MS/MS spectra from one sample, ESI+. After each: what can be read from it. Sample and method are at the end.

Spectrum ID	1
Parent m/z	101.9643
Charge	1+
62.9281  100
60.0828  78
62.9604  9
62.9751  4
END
Reads as inorganic or metal-containing ion. tR 22.7 min.

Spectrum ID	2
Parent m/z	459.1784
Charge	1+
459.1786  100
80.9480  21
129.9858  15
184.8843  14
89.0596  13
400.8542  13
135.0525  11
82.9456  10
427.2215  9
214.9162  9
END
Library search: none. No formula scored well. Fragments with one fitting formula: 89.0596 C4H9O2+. Often a marker: 89.0596 (polyethylene glycol unit); isomers are possible. tR 22.9 min.

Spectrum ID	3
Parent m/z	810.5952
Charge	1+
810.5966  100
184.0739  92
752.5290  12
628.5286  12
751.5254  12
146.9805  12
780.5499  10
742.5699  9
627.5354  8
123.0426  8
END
Best ion formula, uncertain: C44H86NNaO8P+. tR 22.5 min.
Assigned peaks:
  628.5286 C38H71NNaO4+
  751.5254 C41H77NaO8P+
  780.5499 C42H80NNaO8P+
  810.5966 C44H86NNaO8P+ precursor

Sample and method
Organism: Homo sapiens
Instrument: 6540 Q-TOF LC/MS
Preparation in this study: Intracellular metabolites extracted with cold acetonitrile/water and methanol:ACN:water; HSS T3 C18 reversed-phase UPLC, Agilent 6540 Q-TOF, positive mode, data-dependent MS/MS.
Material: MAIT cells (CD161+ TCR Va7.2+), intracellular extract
Time: 16 h
Treatment: IL-12/IL-18 plus anti-CD3/CD28
Project: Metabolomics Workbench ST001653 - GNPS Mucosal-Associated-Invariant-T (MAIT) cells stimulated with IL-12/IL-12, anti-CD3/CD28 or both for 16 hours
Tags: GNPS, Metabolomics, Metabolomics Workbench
